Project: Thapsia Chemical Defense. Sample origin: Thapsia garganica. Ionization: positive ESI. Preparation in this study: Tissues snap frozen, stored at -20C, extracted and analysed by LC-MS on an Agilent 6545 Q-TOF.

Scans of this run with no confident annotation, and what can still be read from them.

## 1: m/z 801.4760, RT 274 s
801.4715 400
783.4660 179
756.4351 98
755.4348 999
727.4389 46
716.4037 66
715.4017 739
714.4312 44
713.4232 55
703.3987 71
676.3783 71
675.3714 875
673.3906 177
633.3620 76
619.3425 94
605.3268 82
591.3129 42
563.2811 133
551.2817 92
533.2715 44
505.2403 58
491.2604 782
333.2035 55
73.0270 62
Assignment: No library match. Formula: undetermined. Losses from the precursor: H2O to 783.4660, C2H6O to 755.4348. By mass alone: 73.0270 C3H5O2+.

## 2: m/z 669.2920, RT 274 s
669.2924 999 C37H41N4O8+ precursor
638.2698 37
637.2657 594 C36H37N4O7+ (loss of CH4O)
619.2550 215 C36H35N4O6+ (loss of CH6O2)
587.2287 69 C35H31N4O5+ (loss of C2H10O3)
Assignment: Best ion formula, uncertain: C37H41N4O8+. Confidence 0.64.

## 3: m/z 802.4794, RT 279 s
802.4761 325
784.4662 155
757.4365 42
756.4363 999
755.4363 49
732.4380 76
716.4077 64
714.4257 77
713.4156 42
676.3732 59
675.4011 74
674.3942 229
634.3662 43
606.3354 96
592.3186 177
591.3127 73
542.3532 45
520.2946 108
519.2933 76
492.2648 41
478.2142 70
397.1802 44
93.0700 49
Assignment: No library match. Formula: undetermined. Losses from the precursor: H2O to 784.4662, C2H6O to 756.4363.

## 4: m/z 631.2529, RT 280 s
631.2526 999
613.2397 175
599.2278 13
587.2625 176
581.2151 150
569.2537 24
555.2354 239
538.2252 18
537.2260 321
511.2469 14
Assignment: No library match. Tentative formulas, best first: C28H43N2O12S+ (89% of fragment height); C24H43N2O17+ (84% of fragment height). Losses from the precursor: H2O to 613.2397, CO2 to 587.2625.

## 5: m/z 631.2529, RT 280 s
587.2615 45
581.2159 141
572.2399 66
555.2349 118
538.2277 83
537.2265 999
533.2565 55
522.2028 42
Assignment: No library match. Tentative formulas, best first: C24H43N2O17+ (100% of fragment height).

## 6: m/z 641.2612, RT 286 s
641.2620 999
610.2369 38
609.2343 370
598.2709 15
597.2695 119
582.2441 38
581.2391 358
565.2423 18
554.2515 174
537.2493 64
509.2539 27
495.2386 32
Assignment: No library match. Tentative formulas, best first: C34H41O12+ (90% of fragment height). Losses from the precursor: CH4O to 609.2343, CO2 to 597.2695, C2H4O2 to 581.2391.

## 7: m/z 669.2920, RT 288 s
637.2656 440 C36H37N4O7+ (loss of CH4O)
620.2598 59
619.2557 999 C36H35N4O6+ (loss of CH6O2)
587.2296 461 C35H31N4O5+ (loss of C2H10O3)
Assignment: Best ion formula, uncertain: C37H41N4O8+. Confidence 0.64.

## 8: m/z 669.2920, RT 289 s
619.2559 88 C36H35N4O6+ (loss of CH6O2)
591.2621 55 C35H35N4O5+ (loss of C2H6O3)
588.2321 55
587.2296 999 C35H31N4O5+ (loss of C2H10O3)
569.2175 41
559.2328 245
555.2040 211 C34H27N4O4+
549.2507 91 C33H33N4O4+
545.2190 252
543.2387 704
533.2174 79
531.2408 84
529.2222 48 C32H33O7+
528.2147 198
527.2076 680
519.2363 43
518.2319 91 C34H32NO4+
517.2228 259
515.2438 41
513.1937 62 C25H29N4O8+
503.2065 163
501.2269 64
501.1934 59 C24H29N4O8+
500.2201 127 C34H30NO3+
499.2131 350
489.2263 68 C31H29N4O2+
485.1975 66
457.2038 48
Assignment: Likely formula C37H40N4O8 ([M+H]+, ion C37H41N4O8+). Confidence 0.81.

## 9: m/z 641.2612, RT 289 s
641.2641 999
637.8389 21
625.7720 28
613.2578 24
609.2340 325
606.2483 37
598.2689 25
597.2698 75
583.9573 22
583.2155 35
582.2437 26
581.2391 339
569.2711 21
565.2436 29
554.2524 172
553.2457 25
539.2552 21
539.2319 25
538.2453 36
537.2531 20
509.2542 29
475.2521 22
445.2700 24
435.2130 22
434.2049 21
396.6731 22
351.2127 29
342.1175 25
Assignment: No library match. Formula: undetermined. Losses from the precursor: CH4O to 609.2340, CO2 to 597.2698, C2H4O2 to 581.2391.

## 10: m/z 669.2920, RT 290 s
637.2640 61 C36H37N4O7+ (loss of CH4O)
619.2526 141 C36H35N4O6+ (loss of CH6O2)
588.2322 83
587.2274 999 C35H31N4O5+ (loss of C2H10O3)
577.2446 43 C34H33N4O5+ (loss of C3H8O3)
560.2395 46
559.2328 200
555.2018 139
549.2490 62
545.2188 312
543.2389 635
531.2382 81
529.2262 43 C26H33N4O8+
528.2125 121
527.2076 803
518.2316 70 C34H32NO4+
517.2232 292
515.2411 63
511.2121 56
503.2068 132
501.2259 85
501.1923 60
500.2195 112
499.2118 451 C31H31O6+
491.2067 82
485.1960 81 C30H29O6+
472.2265 57 C33H30NO2+
457.2008 42
Assignment: Likely formula C37H40N4O8 ([M+H]+, ion C37H41N4O8+). Confidence 0.81.

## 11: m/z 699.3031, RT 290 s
667.2748 218 C37H39N4O8+ (loss of CH4O)
649.2645 627 C37H37N4O7+ (loss of CH6O2)
639.2798 148 C36H39N4O7+ (loss of C2H4O2)
636.2624 116
635.2450 127 C36H35N4O7+ (loss of C2H8O2)
625.2673 110 C35H37N4O7+ (loss of C3H6O2)
618.2425 176
617.2401 999 C36H33N4O6+ (loss of C2H10O3)
607.2540 147 C35H35N4O6+ (loss of C3H8O3)
589.2452 251
587.2253 204
586.2211 968 C37H32NO6+
585.2112 249
581.2718 95
580.2676 657
579.2595 107
575.2294 153
565.2411 165
558.2192 89 C31H32N3O7+
557.2168 88 C33H33O8+
554.1963 136 C36H28NO5+
548.2402 163
542.2302 385
533.2184 220
527.2050 173 C32H31O7+
517.2199 107
501.1935 156 C24H29N4O8+
499.2119 215 C31H31O6+
Assignment: Likely formula C38H42N4O9 ([M+H]+, ion C38H43N4O9+). Class: Tetrapyrroles and derivatives. This scan alone may not settle the call. Confidence 0.86.
Chance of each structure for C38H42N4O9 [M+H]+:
COC(=O)CCC1=C(CC(=O)OC)c2cc3[nH]c(cc4nc(cc5[nH]c(cc1n2)c(CCC(=O)OC)c5CC(=O)OC)C(C)(C)C4=O)c(C)c3C 0.09
COC(=O)CCC1=C(CC(=O)OC)c2cc3[nH]c(cc4nc(cc5[nH]c(cc1n2)c(CCC(=O)OC)c5CC(=O)OC)C(=O)C4(C)C)c(C)c3C 0.05
not listed 0.86

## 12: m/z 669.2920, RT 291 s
619.2531 181 C36H35N4O6+ (loss of CH6O2)
588.2326 77
587.2286 999 C35H31N4O5+ (loss of C2H10O3)
560.2377 70
559.2320 318
555.1993 165
550.2563 58
545.2166 420 C32H33O8+
544.2379 71
543.2375 715
531.2352 55
529.2203 59 C32H33O7+
528.2114 221
527.2075 871
518.2274 117
517.2224 327
516.2122 66
515.2380 114
511.2108 70 C32H31O6+
503.2103 79
501.1899 60 C30H29O7+
500.2193 152
499.2131 444
491.2054 87
485.1946 74 C30H29O6+
475.2133 63
472.2235 69
237.1372 53 C16H17N2+
Assignment: Likely formula C37H40N4O8 ([M+H]+, ion C37H41N4O8+). Confidence 0.80.

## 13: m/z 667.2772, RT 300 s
667.2762 643 C37H39N4O8+ precursor
650.2726 90
649.2649 999 C37H37N4O7+ (loss of H2O)
617.2368 100 C36H33N4O6+ (loss of CH6O2)
589.2424 213 C35H33N4O5+ (loss of C2H6O3)
Assignment: Likely formula C37H38N4O8 ([M+H]+, ion C37H39N4O8+). Confidence 0.73.

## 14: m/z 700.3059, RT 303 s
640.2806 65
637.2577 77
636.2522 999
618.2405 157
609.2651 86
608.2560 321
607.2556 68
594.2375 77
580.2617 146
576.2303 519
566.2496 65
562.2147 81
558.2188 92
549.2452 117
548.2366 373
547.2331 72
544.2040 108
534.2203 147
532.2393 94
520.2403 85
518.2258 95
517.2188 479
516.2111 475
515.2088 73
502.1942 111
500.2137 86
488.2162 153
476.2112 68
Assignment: Likely formula C38H42N4O9 ([M+H]+, ion C38H43N4O9+). What was isolated is the M+1 isotope of that ion. Confidence 0.73.

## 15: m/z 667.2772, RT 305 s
649.2649 69 C37H37N4O7+ (loss of H2O)
635.2474 61 C36H35N4O7+ (loss of CH4O)
607.2551 452 C35H35N4O6+ (loss of C2H4O2)
589.2431 72 C35H33N4O5+ (loss of C2H6O3)
585.2136 43 C35H29N4O5+ (loss of C2H10O3)
581.2719 104
580.2674 999
579.2590 298 C34H35N4O5+ (loss of C3H4O3)
576.2343 57
575.2277 281 C34H31N4O5+ (loss of C3H8O3)
565.2440 422 C33H33N4O5+
557.2176 220
552.2734 79 C35H38NO5+
551.2651 174
551.2254 93 C32H31N4O5+
548.2407 46
547.2302 153
521.2535 114
519.2012 42
516.2153 104 C34H30NO4+
515.2061 94
505.1850 68
501.1936 70
494.2296 95
493.2228 630
479.2076 50
465.2284 69
428.1607 116
Assignment: Likely formula C37H38N4O8 ([M+H]+, ion C37H39N4O8+). This scan alone may not settle the call. Confidence 0.88.

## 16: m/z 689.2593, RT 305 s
689.2571 264 C37H38N4NaO8+ precursor
657.2315 217 C36H34N4NaO7+ (loss of CH4O)
629.2347 190 C35H34N4NaO6+ (loss of C2H4O2)
614.2118 105 C36H33NNaO7+ (loss of CH5N3O)
611.2247 88
603.2526 73
602.2494 999
601.2427 527
598.2189 391
597.2103 54
587.2255 243
579.2585 270
569.2166 148
543.2359 108
515.2038 60
Assignment: Likely formula C37H38N4O8 ([M+Na]+, ion C37H38N4NaO8+). This ion alone may not settle the call. Confidence 0.71.

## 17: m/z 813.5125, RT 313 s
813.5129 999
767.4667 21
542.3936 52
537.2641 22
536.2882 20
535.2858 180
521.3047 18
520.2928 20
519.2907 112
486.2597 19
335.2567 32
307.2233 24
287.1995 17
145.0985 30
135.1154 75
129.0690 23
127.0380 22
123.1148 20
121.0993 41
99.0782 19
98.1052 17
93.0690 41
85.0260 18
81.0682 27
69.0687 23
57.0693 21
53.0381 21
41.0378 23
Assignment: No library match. Formula: undetermined. Losses from the precursor: C2H6O to 767.4667. By mass alone: 129.0690 C10H9+, 69.0687 C5H9+, 57.0693 C4H9+, 53.0381 C4H5+, 41.0378 C3H5+.

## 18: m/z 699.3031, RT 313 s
639.2849 155
636.2516 172
635.2511 958 C36H35N4O7+ (loss of C2H8O2)
609.2383 140
608.2598 400
607.2527 678 C35H35N4O6+ (loss of C3H8O3)
593.2389 794 C34H33N4O6+
581.2717 181
580.2675 999
579.2589 231
575.2271 364 C33H35O9+
565.2421 305
561.2126 379
553.2828 477
549.2488 701
548.2375 172
547.2328 408
533.2185 242
523.2678 242
521.2529 205
519.2007 353
517.2200 450
516.2137 482
515.2047 355 C31H31O7+
501.1929 219
489.1922 326
473.1943 148
471.2158 171
Assignment: Likely formula C38H42N4O9 ([M+H]+, ion C38H43N4O9+). This scan alone may not settle the call. Confidence 0.90.
Chance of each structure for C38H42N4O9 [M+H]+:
COC(=O)CCC1=C(CC(=O)OC)c2cc3[nH]c(cc4nc(cc5[nH]c(cc1n2)c(CCC(=O)OC)c5CC(=O)OC)C(C)(C)C4=O)c(C)c3C 0.08
COC(=O)CCC1=C(CC(=O)OC)c2cc3[nH]c(cc4nc(cc5[nH]c(cc1n2)c(CCC(=O)OC)c5CC(=O)OC)C(=O)C4(C)C)c(C)c3C 0.07
CCc1c(C)c2cc3[nH]c(cc4nc(c(C(C(=O)OC)C(=O)OC)c5nc(cc1[nH]2)C(C)=C5C(=O)OC)C(CCC(=O)OC)C4C)c(C)c3C=O (in silico) 0.04
not listed 0.81

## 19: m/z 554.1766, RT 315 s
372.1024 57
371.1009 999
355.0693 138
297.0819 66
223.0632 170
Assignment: Likely siloxane background ion. Confidence 0.95.
